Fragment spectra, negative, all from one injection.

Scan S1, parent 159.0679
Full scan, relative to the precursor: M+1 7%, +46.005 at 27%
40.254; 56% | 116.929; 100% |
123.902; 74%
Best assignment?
Ion formula probably C8H7N4-. This scan alone may not settle the call. Some main peaks are unassigned, so the spectrum may be mixed. Elutes at 34 s. Energy setting: 77.

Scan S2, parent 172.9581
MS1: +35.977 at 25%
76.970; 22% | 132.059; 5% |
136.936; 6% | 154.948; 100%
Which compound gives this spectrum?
Ion formula probably C2H5O5S2-. This scan alone may not settle the call. Confidence 0.70. Elutes at 33 s. Energy setting: 77.
Peak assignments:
- 154.948 C2H3O4S2- (H2O lost)
- 136.936 C2HO3S2- (2 H2O lost)
- 76.970 CHO2S- (CH4O3S lost)

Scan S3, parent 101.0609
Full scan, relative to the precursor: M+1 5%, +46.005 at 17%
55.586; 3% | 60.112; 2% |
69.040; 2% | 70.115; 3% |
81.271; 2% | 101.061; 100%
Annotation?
Ion formula probably C5H9O2-. This scan alone may not settle the call. Elutes at 32 s. Energy setting: 77.

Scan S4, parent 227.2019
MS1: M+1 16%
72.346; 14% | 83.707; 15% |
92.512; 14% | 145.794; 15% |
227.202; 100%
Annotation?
Composition C14H27O2-; not identified further. This scan alone may not settle the call. Elutes at 31 s. Energy setting: 77.

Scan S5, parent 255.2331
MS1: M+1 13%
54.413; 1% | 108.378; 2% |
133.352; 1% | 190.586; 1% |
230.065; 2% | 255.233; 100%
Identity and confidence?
Composition C16H31O2-; not identified further. This scan alone may not settle the call. Elutes at 33 s. Energy setting: 77.

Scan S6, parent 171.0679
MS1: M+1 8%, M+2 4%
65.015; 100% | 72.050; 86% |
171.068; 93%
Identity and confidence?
Likely formula C9H8N4 ([M-H]-, ion C9H7N4-). This scan alone may not settle the call. Confidence 0.73. Elutes at 34 s. Energy setting: 77.
Possible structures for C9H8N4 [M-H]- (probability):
- 2-ethylpropane-1,1,3,3-tetracarbonitrile, CCC(C(C#N)C#N)C(C#N)C#N 12%
- 2-amino-4,6-dimethylpyridine-3,5-dicarbonitrile, Cc1nc(N)c(C#N)c(C)c1C#N 11%
- 2,2-dimethylpropane-1,1,3,3-tetracarbonitrile, CC(C)(C(C#N)C#N)C(C#N)C#N 5%
- CCCC(C#N)(C#N)C(C#N)C#N (in silico) 3%
- other 69%
Peak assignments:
- 171.068 precursor
- 65.015 C3HN2-

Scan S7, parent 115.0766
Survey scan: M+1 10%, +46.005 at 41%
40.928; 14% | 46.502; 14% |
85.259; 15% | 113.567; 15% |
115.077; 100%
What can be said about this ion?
Composition C6H11O2-; not identified further. This scan alone may not settle the call. Elutes at 32 s. Energy setting: 77.

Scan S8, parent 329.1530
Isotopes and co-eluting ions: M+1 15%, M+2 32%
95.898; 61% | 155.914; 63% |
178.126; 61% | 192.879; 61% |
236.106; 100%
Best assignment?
Ion formula probably C17H26ClO4-. This scan alone may not settle the call. Some main peaks are unassigned, so the spectrum may be mixed. Elutes at 33 s. Energy setting: 77.

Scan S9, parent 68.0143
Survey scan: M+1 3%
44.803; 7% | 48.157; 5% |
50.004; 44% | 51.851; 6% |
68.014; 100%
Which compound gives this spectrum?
Likely formula C3H3NO ([M-H]-, ion C3H2NO-). This scan alone may not settle the call. Confidence 0.85. Elutes at 34 s. Energy setting: 77.
Peak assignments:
- 68.014 precursor
- 50.004 C3N- (H2O lost)

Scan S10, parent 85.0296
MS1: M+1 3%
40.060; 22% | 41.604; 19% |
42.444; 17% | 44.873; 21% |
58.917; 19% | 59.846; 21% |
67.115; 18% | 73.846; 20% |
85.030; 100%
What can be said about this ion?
Ion formula probably C4H5O2-. This scan alone may not settle the call. Some main peaks are unassigned, so the spectrum may be mixed. Elutes at 33 s. Energy setting: 77.

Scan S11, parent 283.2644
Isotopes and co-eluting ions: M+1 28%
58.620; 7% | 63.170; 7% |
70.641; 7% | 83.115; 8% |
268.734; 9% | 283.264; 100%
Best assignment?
Composition C18H35O2-; not identified further. This scan alone may not settle the call. Elutes at 33 s. Energy setting: 77.

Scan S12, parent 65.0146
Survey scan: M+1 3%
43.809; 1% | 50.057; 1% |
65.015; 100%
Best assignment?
Composition C3HN2-; not identified further. This scan alone may not settle the call. Elutes at 33 s. Energy setting: 77.

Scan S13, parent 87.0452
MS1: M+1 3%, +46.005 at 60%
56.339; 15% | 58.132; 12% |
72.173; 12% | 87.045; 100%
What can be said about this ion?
Ion formula probably C4H7O2-. This scan alone may not settle the call. Elutes at 34 s. Energy setting: 77.

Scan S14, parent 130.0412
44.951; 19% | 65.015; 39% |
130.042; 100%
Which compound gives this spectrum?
Likely formula C7H5N3 ([M-H]-, ion C7H4N3-). This scan alone may not settle the call. Confidence 0.82. The spectrum may be mixed. Elutes at 33 s. Energy setting: 77.
Possible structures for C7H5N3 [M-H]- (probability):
- 2-(1,3-dihydropyrrol-2-ylidene)propanedinitrile, N#CC(C#N)=C1CC=CN1 8%
- 3-(2-methylpyrazol-3-yl)prop-2-ynenitrile, Cn1nccc1C#CC#N 5%
- 1,4,10-triazabicyclo[5.3.0]deca-2,3,5,7,9-pentaene, C1=Cn2nccc2C=CN=1 3%
- other 84%
Peak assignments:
- 130.042 precursor
- 65.015 C3HN2- (C4H3N lost)

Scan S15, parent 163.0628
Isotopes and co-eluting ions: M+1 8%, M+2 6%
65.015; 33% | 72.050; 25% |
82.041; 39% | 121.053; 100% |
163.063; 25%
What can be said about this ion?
Likely formula C7H8N4O ([M-H]-, ion C7H7N4O-). Confidence 0.83. Elutes at 34 s. Energy setting: 77.
Peak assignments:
- 163.063 precursor
- 121.053 C5H5N4- (C2H2O lost)
- 82.041 C3H4N3- (C4H3NO lost)
- 65.015 C3HN2- (C4H6N2O lost)

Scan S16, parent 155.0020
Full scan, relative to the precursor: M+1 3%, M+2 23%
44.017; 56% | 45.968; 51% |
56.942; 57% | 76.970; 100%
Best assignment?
Ion formula probably C3H7O5S-. This scan alone may not settle the call. Elutes at 34 s. Energy setting: 77.

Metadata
Source: Escherichia coli
Acquired on: Thermo Orbitrap Exploris 240
Preparation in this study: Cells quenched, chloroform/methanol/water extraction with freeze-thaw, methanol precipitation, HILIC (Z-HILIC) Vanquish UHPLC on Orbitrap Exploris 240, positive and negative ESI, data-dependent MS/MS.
Strain: clinical isolate
Material: bacterial cell pellet
Dose: 4x MIC
Time: 0 h
Project: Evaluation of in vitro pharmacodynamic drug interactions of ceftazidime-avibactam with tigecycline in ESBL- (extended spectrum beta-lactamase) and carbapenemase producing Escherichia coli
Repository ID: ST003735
